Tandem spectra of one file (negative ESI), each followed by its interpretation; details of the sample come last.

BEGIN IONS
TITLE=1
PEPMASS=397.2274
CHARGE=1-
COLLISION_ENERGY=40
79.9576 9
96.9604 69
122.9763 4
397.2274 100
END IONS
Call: [M-H]- of C18H38O7S; a weak lead is 2-[2-(2-dodecoxyethoxy)ethoxy]ethyl hydrogen sulfate, CCCCCCCCCCCCOCCOCCOCCOS(=O)(=O)O or something close to it. Class: Organic sulfuric acids and derivatives. RT = 844 s.
Chance of each structure for C18H38O7S [M-H]-: 2-[2-(2-dodecoxyethoxy)ethoxy]ethyl hydrogen sulfate, CCCCCCCCCCCCOCCOCCOCCOS(=O)(=O)O 0.59 | none of these 0.41
Peaks: 96.9604 HO4S- | 122.9763 C2H3O4S- | 397.2274 C18H37O7S- precursor

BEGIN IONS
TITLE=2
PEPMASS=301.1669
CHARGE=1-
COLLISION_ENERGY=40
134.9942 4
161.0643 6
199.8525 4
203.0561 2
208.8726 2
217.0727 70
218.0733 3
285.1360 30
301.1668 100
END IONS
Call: Tentative formulas, best first: C15H25O6- (score 0.88, explains 60%). Top candidate: [M-H]- of C15H26O6. Assuming C15H25O6-: assigned ions: 285.1360 C14H21O6-, 217.0727 C9H13O6-, 134.9942 C3H3O6-. RT = 844 s

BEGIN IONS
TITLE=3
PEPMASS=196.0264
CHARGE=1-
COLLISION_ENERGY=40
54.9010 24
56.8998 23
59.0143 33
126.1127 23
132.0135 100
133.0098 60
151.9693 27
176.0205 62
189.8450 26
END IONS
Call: Precursor loses HF to 176.0205. RT = 845 s

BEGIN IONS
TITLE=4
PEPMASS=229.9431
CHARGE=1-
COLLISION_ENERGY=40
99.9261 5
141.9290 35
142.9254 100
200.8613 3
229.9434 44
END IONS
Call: Reads as inorganic or metal-containing ion. RT = 846 s

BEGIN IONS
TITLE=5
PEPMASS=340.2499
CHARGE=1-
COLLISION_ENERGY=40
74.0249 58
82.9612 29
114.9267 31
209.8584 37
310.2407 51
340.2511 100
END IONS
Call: Ion formula probably C19H34NO4-. Class: Carboxylic acids and derivatives. RT = 847 s.
Chance of each structure for C19H35NO4 [M-H]-: CCCCCCCCCC(=O)CCCCCCC(=O)NCC(=O)O (in silico) 0.09 | CCCCCCCCC(=O)CCCCCCCC(=O)NCC(=O)O (in silico) 0.03 | none of these 0.88
Peaks: 74.0249 C2H4NO2- | 310.2407 C18H32NO3- (CH2O lost) | 340.2511 C19H34NO4- precursor

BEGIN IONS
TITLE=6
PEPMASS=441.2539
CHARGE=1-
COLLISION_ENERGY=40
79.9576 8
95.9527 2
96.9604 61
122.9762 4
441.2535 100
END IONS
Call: [M-H]- of C20H42O8S; a weak lead is CCCCCCCCCCCCOCCOCCOCCOCCOS(=O)(=O)O or something close to it. Class: Organic sulfuric acids and derivatives. RT = 848 s.
Chance of each structure for C20H42O8S [M-H]-: CCCCCCCCCCCCOCCOCCOCCOCCOS(=O)(=O)O 0.59 | none of these 0.41
Peaks: 96.9604 HO4S- | 122.9762 C2H3O4S- | 441.2535 C20H41O8S- precursor

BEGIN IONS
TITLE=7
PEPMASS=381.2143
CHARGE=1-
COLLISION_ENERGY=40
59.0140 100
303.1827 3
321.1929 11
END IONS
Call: Precursor loses C2H4O2 to 321.1929. Tentative formulas, best first: C17H33O9- (score 0.86, explains 84%). Assuming C17H33O9-: assigned ions: 321.1929 C15H29O7-, 59.0140 C2H3O2-. RT = 849 s

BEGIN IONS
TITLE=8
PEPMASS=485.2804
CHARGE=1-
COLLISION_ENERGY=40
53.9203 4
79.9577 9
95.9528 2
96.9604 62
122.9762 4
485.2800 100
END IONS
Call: [M-H]- of C22H46O9S; a weak lead is C12-alkyl-5-ethoxy-sulfate, CCCCCCCCCCCCOCCOCCOCCOCCOCCOS(=O)(=O)O or something close to it. Class: Organic sulfuric acids and derivatives. RT = 850 s.
Chance of each structure for C22H46O9S [M-H]-: C12-alkyl-5-ethoxy-sulfate, CCCCCCCCCCCCOCCOCCOCCOCCOCCOS(=O)(=O)O 0.51 | none of these 0.49
Peaks: 96.9604 HO4S- | 122.9762 C2H3O4S- | 485.2800 C22H45O9S- precursor

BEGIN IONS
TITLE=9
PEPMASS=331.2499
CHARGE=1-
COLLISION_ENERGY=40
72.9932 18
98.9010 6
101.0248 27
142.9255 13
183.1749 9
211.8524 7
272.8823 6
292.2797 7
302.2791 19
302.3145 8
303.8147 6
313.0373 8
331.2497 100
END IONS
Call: Ion formula probably C18H35O5-. This scan alone may not settle the call. RT = 850 s

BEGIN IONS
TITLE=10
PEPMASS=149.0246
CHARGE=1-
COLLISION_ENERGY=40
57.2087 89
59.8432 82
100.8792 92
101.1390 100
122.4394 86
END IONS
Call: Ion formula probably C8H5O3-. This scan alone may not settle the call. Much of the strong signal is not assigned to this ion. RT = 850 s

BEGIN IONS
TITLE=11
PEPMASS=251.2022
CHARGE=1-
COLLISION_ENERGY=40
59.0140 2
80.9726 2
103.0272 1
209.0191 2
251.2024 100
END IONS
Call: Ion formula probably C16H27O2-. RT = 851 s

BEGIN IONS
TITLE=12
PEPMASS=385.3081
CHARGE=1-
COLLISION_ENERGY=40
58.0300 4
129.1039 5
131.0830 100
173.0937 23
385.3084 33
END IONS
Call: [M-H]- of C21H42N2O4; probably 3-hydroxyhexadecanoyl ornithine, CCCCCCCCCCCCCC(O)CC(=O)NC(CCCN)C(=O)O or a near isomer. Class: Carboxylic acids and derivatives. RT = 851 s.
Chance of each structure for C21H42N2O4 [M-H]-: 3-hydroxyhexadecanoyl ornithine, CCCCCCCCCCCCCC(O)CC(=O)NC(CCCN)C(=O)O 0.50 | none of these 0.50
Peaks: 129.1039 C6H13N2O- | 131.0830 C5H11N2O2- | 173.0937 C7H13N2O3- | 385.3084 C21H41N2O4- precursor

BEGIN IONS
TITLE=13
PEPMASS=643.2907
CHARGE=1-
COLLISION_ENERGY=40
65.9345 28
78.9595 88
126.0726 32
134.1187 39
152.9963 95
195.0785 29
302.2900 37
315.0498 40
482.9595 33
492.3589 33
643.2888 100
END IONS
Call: The ion is C31H48O12P-. This scan alone may not settle the call. RT = 851 s

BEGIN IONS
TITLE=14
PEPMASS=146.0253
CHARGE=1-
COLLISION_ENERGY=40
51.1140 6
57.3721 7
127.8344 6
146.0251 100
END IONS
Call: Ion formula probably C8H4NO2-. This scan alone may not settle the call. RT = 851 s

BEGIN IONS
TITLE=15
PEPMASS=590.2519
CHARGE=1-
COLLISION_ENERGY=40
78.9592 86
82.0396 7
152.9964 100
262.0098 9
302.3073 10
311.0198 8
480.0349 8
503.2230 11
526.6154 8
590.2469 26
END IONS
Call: A weak lead: LPS 22:6, C28H44NO9P, [M+Na-2H]-. This ion alone may not settle the call. RT = 852 s.
Peaks: 78.9592 O3P- | 262.0098 C6H10NNaO7P- | 503.2230 C27H36O7P- (CH6NNaO2 lost) | 590.2469 C28H42NNaO9P- precursor

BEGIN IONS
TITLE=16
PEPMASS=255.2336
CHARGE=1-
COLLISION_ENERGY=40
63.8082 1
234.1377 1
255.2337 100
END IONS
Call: Ion formula probably C16H31O2-. This scan alone may not settle the call. RT = 852 s

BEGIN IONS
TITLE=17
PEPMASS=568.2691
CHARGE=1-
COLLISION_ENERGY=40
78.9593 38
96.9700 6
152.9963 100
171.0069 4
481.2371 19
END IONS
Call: Probably LPS 22:6, C28H44NO9P, as [M-H]-. RT = 853 s.
Peaks: 78.9593 O3P- | 96.9700 H2O4P- | 152.9963 C3H6O5P- | 171.0069 C3H8O6P- | 481.2371 C25H38O7P- (C3H5NO2 lost)

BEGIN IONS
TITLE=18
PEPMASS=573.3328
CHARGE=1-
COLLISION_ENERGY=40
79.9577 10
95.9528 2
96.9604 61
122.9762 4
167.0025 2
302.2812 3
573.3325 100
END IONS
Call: Ion C26H53O11S-, likely [M-H]- of C26H54O11S; structure open. Class: Organic sulfuric acids and derivatives. RT = 853 s.
Chance of each structure for C26H54O11S [M-H]-: CCCCCCCCCCCCOCCOCCOCCOCCOCCOCCOCCOS(=O)(=O)O 0.46 | none of these 0.54
Peaks: 96.9604 HO4S- | 122.9762 C2H3O4S- | 573.3325 C26H53O11S- precursor

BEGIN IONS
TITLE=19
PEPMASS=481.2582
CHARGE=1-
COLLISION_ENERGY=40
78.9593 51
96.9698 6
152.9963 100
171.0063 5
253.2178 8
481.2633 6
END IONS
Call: Probably LPG 16:1, C22H43O9P, as [M-H]-. RT = 853 s.
Peaks: 78.9593 O3P- | 96.9698 H2O4P- | 152.9963 C3H6O5P- | 171.0063 C3H8O6P- | 253.2178 C16H29O2- | 481.2633 C22H42O9P- precursor

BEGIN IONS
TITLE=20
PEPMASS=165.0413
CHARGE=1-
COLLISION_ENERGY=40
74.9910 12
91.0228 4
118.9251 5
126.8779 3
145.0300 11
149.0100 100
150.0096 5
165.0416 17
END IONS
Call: Tentative formulas, best first: C6H13OS2- (score 0.14, explains 62%). RT = 854 s

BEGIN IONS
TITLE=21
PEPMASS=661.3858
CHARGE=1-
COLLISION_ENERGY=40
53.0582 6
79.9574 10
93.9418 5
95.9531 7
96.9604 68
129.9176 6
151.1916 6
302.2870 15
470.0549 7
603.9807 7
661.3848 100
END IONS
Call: Ion C30H61O13S-, likely [M-H]- of C30H62O13S; structure open. This scan alone may not settle the call. RT = 855 s.
Chance of each structure for C30H62O13S [M-H]-: CCCCCCCCCCCCOCCOCCOCCOCCOCCOCCOCCOCCOCCOS(=O)(=O)O 0.34 | none of these 0.66
Peaks: 96.9604 HO4S- | 661.3848 C30H61O13S- precursor

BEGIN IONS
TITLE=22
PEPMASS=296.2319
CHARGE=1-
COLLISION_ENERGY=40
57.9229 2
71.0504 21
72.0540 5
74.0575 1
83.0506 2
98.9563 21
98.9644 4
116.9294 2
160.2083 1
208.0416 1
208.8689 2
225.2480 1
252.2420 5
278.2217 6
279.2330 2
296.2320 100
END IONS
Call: The ion is C18H31O3-. The selected precursor is its M+1 isotope peak. RT = 855 s

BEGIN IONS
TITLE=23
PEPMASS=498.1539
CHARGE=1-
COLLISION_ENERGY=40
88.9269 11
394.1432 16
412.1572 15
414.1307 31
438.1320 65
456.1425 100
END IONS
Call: Precursor loses C2H2O to 456.1425, C2H4O2 to 438.1320. RT = 855 s

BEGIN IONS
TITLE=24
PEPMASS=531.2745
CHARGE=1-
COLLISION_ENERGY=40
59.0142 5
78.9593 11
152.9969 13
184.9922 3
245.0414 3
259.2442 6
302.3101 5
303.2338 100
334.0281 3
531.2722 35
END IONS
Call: A weak lead: LPG 20:4, C26H45O9P, [M-H]-. RT = 855 s.
Peaks: 59.0142 C2H3O2- | 78.9593 O3P- | 152.9969 C3H6O5P- | 259.2442 C19H31- | 303.2338 C20H31O2- | 531.2722 C26H44O9P- precursor

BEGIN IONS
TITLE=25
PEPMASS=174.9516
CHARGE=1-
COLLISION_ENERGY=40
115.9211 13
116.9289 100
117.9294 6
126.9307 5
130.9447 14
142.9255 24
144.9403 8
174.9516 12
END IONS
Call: Reads as inorganic or metal-containing ion. RT = 856 s

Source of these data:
Species: Mus musculus
Mass spectrometer: Thermo Q Exactive HF hybrid Orbitrap
Genotype: Shank3b knockout
Material: anterior cingulate cortex
Sample metadata: treatment: KO; sample source: Anterior Cingulate Cortex; chromatography: Reversed phase; Thermo Hypersil GOLD aQ (100 x 2.1mm,1.9um)
Study: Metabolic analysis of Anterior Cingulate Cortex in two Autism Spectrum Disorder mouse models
